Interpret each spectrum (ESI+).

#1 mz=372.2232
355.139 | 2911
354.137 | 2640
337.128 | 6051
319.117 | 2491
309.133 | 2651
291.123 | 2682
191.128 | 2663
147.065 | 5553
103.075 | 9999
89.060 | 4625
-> C15H34NO9+; most likely C15H30O9 as [M+NH4]+. No structure assigned. Observed at 265 s.

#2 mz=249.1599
249.160 | 8642 (C14H21N2O2+ (precursor))
232.097 | 460
231.113 | 553
217.134 | 9999 (C13H17N2O+ loss of CH4O)
203.105 | 832
189.089 | 370
161.096 | 442 (C11H13O+ loss of C3H8N2O)
157.050 | 499
115.075 | 1482 (C6H11O2+)
97.065 | 538 (C6H9O+)
-> C14H21N2O2+; most likely C14H20N2O2 as [M+H]+. No structure assigned. Observed at 271 s.

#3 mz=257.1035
257.103 | 9999 (C13H13N4O2+ (precursor))
214.097 | 2237 (C12H12N3O+ loss of HNCO)
186.103 | 3977 (C11H12N3+ loss of C2HNO2)
171.079 | 132
159.092 | 130
-> Likely Lumiflavin, Cc1cc2nc3c(O)nc(=O)nc-3n(C)c2cc1C (C13H12N4O2, [M+H]+). Likely class: Pteridines and derivatives. Observed at 272 s.
Candidates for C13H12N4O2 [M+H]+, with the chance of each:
- 0.82 Lumiflavin, Cc1cc2nc3c(O)nc(=O)nc-3n(C)c2cc1C
- 0.18 none of these

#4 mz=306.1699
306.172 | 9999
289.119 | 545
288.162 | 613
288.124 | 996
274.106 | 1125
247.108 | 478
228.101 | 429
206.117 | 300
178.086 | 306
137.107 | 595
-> Reads as calcium adduct ion (CaC11H28N3O4+). Observed at 244 s.

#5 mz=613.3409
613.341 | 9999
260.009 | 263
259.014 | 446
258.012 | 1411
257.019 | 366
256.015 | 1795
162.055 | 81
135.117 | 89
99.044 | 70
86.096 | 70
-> Tentative composition C26H54NaO14+. This ion alone may not settle the call. Observed at 278 s.

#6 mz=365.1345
365.133 | 7084 (C17H21N2O7+ (precursor))
333.108 | 2866 (C16H17N2O6+ loss of CH4O)
323.124 | 3308 (C15H19N2O6+ loss of C2H2O)
315.098 | 691 (C16H15N2O5+ loss of CH6O2)
305.113 | 9999 (C15H17N2O5+ loss of C2H4O2)
291.098 | 1086 (C14H15N2O5+ loss of C3H6O2)
287.103 | 2341 (C15H15N2O4+ loss of C2H6O3)
263.103 | 2488 (C13H15N2O4+)
259.108 | 1001 (C14H15N2O3+)
245.092 | 3708 (C13H13N2O3+)
-> C17H21N2O7+; most likely C17H20N2O7 as [M+H]+. No structure assigned. Observed at 255 s.

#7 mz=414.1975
414.197 | 1712 (C16H32NO11+ (precursor))
379.141 | 1089
189.112 | 1373 (C9H17O4+)
157.086 | 1997 (C8H13O3+)
145.086 | 1789 (C7H13O3+)
125.060 | 9999 (C7H9O2+)
101.060 | 1816 (C5H9O2+)
99.044 | 9071 (C5H7O2+)
97.065 | 2196 (C6H9O+)
75.044 | 2573 (C3H7O2+)
-> C16H32NO11+; most likely C16H28O11 as [M+NH4]+. No structure assigned. Observed at 252 s.

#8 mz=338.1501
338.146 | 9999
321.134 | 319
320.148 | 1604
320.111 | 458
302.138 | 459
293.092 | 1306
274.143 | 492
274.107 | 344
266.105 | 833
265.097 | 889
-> Mass differences fit C2H7N to 293.092. Observed at 251 s.

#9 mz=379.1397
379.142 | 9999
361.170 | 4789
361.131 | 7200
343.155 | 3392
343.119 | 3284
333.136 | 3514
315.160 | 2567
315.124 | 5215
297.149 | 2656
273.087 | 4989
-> The ion is C19H23O8+. Observed at 264 s.

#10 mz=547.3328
177.112 | 1243 (C8H17O4+ (*CCOCCOCCOCCO))
133.086 | 5463 (C6H13O3+ (*CCOCCOCCO))
131.070 | 341
107.070 | 295
89.060 | 9999 (C4H9O2+ (*CCOCCO))
87.044 | 1110 (C4H7O2+)
86.097 | 224
-> Likely dodecaethylene glycol, OCCOCCOCCOCCOCCOCCOCCOCCOCCOCCOCCOCCO (C24H50O13, [M+H]+). Likely class: Organooxygen compounds. Observed at 268 s.
Candidates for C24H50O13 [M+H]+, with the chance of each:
- 0.83 dodecaethylene glycol, OCCOCCOCCOCCOCCOCCOCCOCCOCCOCCOCCOCCO
- 0.17 none of these

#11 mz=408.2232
408.221 | 4414 (C18H34NO9+ (precursor))
391.137 | 845
390.159 | 946
376.196 | 3759 (C17H30NO8+ loss of CH4O)
262.144 | 764 (C15H20NO3+)
199.096 | 911 (C10H15O4+)
178.107 | 9999 (C7H16NO4+)
141.091 | 3801 (C8H13O2+)
102.055 | 1291 (C4H8NO2+)
99.044 | 1288 (C5H7O2+)
-> Tentative composition C18H34NO9+. Observed at 260 s.

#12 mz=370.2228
370.224 | 9999 (C19H32NO6+ (precursor))
353.124 | 396
352.212 | 2854 (C19H30NO5+ loss of H2O)
335.151 | 551
335.114 | 521
334.202 | 698 (C19H28NO4+ loss of 2 H2O)
326.223 | 411
292.191 | 740 (C17H26NO3+ loss of C2H6O3)
264.196 | 727 (C16H26NO2+)
114.091 | 969
-> Tentative composition C19H32NO6+. The call may need more than this one scan. Observed at 263 s.

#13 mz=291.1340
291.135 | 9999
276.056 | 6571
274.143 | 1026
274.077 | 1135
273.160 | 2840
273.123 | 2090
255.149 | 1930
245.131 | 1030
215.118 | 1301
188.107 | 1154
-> The ion is C15H19N2O4+. This scan alone may not settle the call. Observed at 245 s.

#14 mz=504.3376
486.137 | 1878
468.169 | 1543
459.279 | 2251 (C20H43O11+ loss of C2H7N)
177.112 | 3662 (C8H17O4+)
143.070 | 1734 (C7H11O3+)
139.039 | 1366 (C7H7O3+)
133.086 | 8847 (C6H13O3+)
125.060 | 1745 (C7H9O2+)
89.060 | 9999 (C4H9O2+)
87.044 | 1576 (C4H7O2+)
-> C22H50NO11+; most likely C22H46O11 as [M+NH4]+. No structure assigned. This scan alone may not settle the call. Observed at 247 s.

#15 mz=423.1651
423.165 | 9999 (C21H27O9+ (precursor))
405.161 | 5488
405.117 | 2903
387.145 | 3962
377.165 | 2627
359.149 | 3042 (C20H23O6+ loss of CH2O2 + H2O)
341.139 | 2646 (C20H21O5+ loss of CH6O4)
313.145 | 2430
299.128 | 2405 (C18H19O4+)
271.133 | 2267 (C17H19O3+)
-> The ion is C21H27O9+. Observed at 253 s.

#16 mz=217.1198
217.120 | 9999 (C10H13N6+ (precursor))
198.950 | 2395
175.098 | 74
170.955 | 72
161.082 | 860 (C8H9N4+ loss of C2H4N2)
158.071 | 1102 (C9H8N3+ loss of CH5N3)
136.087 | 90
119.060 | 127 (C7H7N2+ loss of C3H6N4)
99.066 | 804
82.040 | 68
-> The ion is C10H13N6+. Observed at 273 s.

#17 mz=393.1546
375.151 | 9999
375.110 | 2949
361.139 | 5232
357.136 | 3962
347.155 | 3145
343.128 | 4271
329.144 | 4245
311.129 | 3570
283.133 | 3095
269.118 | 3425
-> No confident match or formula. Observed at 243 s.

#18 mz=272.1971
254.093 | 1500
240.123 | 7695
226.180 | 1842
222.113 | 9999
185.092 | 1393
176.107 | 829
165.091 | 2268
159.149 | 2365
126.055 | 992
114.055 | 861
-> Tentative composition C13H26N3O3+. This scan alone may not settle the call. Much of the strong signal is not assigned to this ion. Observed at 252 s.

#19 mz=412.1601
395.130 | 7382
377.161 | 5397
377.123 | 9999 (C19H21O8+ loss of H2O + NH3)
363.145 | 2772
359.150 | 3671
359.112 | 4128 (C19H19O7+ loss of 2 H2O + NH3)
349.129 | 5217 (C18H21O7+ loss of CH5NO2)
331.155 | 3122
331.117 | 4452 (C18H19O6+ loss of CH7NO3)
313.143 | 2834
-> C19H26NO9+; most likely C19H22O9 as [M+NH4]+. No structure assigned. Observed at 244 s.

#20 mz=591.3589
260.009 | 765
259.015 | 637
258.012 | 4528
257.019 | 1781
256.015 | 9159
177.112 | 1311 (C8H17O4+)
133.086 | 5966 (C6H13O3+)
131.070 | 394
89.060 | 9999 (C4H9O2+)
87.044 | 1489 (C4H7O2+)
-> Tentatively HO-PEG13-OH, OCCOCCOCCOCCOCCOCCOCCOCCOCCOCCOCCOCCOCCO (C26H54O14, [M+H]+). Observed at 278 s.
Candidates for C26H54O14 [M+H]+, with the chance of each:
- 0.60 HO-PEG13-OH, OCCOCCOCCOCCOCCOCCOCCOCCOCCOCCOCCOCCOCCO
- 0.40 none of these

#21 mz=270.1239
270.124 | 9999 (C15H16N3O2+ (precursor))
253.107 | 274
235.097 | 443
224.118 | 318
195.092 | 7968 (C13H11N2+ loss of C2H5NO2)
177.066 | 1218 (C9H9N2O2+ loss of C6H7N)
139.112 | 384
132.077 | 1137 (C4H10N3O2+)
131.060 | 1592 (C8H7N2+)
94.065 | 565 (C6H8N+)
-> Tentatively 2-(dianilinomethylideneamino)acetic acid, O=C(O)CN=C(Nc1ccccc1)Nc1ccccc1 (C15H15N3O2, [M+H]+). Likely class: Benzene and substituted derivatives. Observed at 273 s.
Candidates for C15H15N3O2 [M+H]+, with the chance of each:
- 0.66 2-(dianilinomethylideneamino)acetic acid, O=C(O)CN=C(Nc1ccccc1)Nc1ccccc1
- 0.34 none of these

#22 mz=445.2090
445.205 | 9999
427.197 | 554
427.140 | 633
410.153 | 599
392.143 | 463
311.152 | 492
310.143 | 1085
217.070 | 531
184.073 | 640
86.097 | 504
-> Low-mass fragments fit 86.097 C5H12N+. Observed at 265 s.

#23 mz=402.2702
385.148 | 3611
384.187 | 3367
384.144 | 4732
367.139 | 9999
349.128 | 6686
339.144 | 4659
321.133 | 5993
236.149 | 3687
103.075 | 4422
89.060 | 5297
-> The ion is C17H40NO9+. This scan alone may not settle the call. Much of the strong signal is not assigned to this ion. Observed at 274 s.

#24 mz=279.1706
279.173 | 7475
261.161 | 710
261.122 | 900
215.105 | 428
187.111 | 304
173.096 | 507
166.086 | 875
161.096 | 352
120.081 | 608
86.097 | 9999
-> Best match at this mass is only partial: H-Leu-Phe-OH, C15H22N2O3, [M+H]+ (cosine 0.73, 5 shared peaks). Formula candidates: C15H23N2O3+ (56% of fragment height). If right, neutral C15H22N2O3, [M+H]+. Assuming C15H23N2O3+: main product ions: 261.161 C15H21N2O2+, 173.096 C12H13O+, 166.086 C9H12NO2+, 120.081 C8H10N+, 86.097 C5H12N+. Observed at 257 s.

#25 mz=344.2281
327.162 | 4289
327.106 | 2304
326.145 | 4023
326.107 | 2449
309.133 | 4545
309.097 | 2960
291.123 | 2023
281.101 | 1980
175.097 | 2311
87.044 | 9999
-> The ion is C14H34NO8+. This scan alone may not settle the call. Observed at 244 s.

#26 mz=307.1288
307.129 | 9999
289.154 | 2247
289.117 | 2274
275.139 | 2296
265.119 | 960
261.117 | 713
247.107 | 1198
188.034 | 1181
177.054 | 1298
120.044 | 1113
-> Tentative composition C15H19N2O5+. Observed at 246 s.

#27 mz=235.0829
235.083 | 9999 (C10H11N4O3+ (precursor))
217.134 | 620
217.096 | 818
217.072 | 6010 (C10H9N4O2+ loss of H2O)
208.097 | 1152
199.061 | 1313 (C10H7N4O+ loss of 2 H2O)
189.088 | 679
186.030 | 4348
179.056 | 793 (C7H7N4O2+ loss of C3H4O)
160.050 | 956 (C8H6N3O+ loss of C2H5NO2)
-> Tentatively CCC(=O)c1cnc2[nH]c(=O)n(C)c(=O)c2n1 or a related isomer (C10H10N4O3, [M+H]+). Observed at 262 s.
Candidates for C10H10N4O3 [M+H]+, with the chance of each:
- 0.26 CCC(=O)c1cnc2[nH]c(=O)n(C)c(=O)c2n1
- 0.74 none of these

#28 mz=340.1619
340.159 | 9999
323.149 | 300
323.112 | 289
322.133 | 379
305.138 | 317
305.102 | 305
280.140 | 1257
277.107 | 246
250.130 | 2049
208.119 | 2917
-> Mass differences fit C2H4O2 to 280.140, C5H8O4 to 208.119. Observed at 267 s.

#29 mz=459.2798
441.165 | 314
177.112 | 1263 (C8H17O4+ (*CCOCCOCCOCCO))
133.086 | 5825 (C6H13O3+ (*CCOCCOCCO))
131.070 | 223
109.065 | 207
89.060 | 9999 (C4H9O2+ (*CCOCCO))
87.044 | 709 (C4H7O2+)
-> Likely decaethylene glycol, OCCOCCOCCOCCOCCOCCOCCOCCOCCOCCO (C20H42O11, [M+H]+). Likely class: Organooxygen compounds. Observed at 246 s.
Candidates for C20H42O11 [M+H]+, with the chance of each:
- 0.90 decaethylene glycol, OCCOCCOCCOCCOCCOCCOCCOCCOCCOCCO
- 0.10 none of these

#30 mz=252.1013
252.102 | 9999 (C11H15ClN5+ (precursor))
235.076 | 286
234.076 | 288
195.043 | 4895 (C8H8ClN4+ loss of C3H7N)
193.053 | 1728 (C10H10ClN2+ loss of CH5N3)
170.048 | 973 (C7H9ClN3+ loss of C4H6N2)
153.021 | 337 (C7H6ClN2+ loss of C4H9N3)
121.028 | 821
118.094 | 249
100.087 | 1742 (C4H10N3+)
-> Likely Cycloguanil, CC1(C)N=C(N)N=C(N)N1c1ccc(Cl)cc1 (C11H14ClN5, [M+H]+). Likely class: Triazines. Observed at 274 s.
Candidates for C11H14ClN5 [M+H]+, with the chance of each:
- 0.73 Cycloguanil, CC1(C)N=C(N)N=C(N)N1c1ccc(Cl)cc1
- 0.11 1-(3-chlorophenyl)-6,6-dimethyl-1,3,5-triazine-2,4-diamine, CC1(C)N=C(N)N=C(N)N1c1cccc(Cl)c1
- 0.16 none of these

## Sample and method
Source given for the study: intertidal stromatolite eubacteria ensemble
Mass spectrometer: Q Exactive
Study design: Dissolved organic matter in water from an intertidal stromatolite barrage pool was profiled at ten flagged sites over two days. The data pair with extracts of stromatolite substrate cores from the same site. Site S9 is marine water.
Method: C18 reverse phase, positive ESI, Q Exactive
Site: S5
Material: pool water (dissolved organic matter)
Setting: stromatolite barrage pool
Extract: methanol (100%)
Dataset: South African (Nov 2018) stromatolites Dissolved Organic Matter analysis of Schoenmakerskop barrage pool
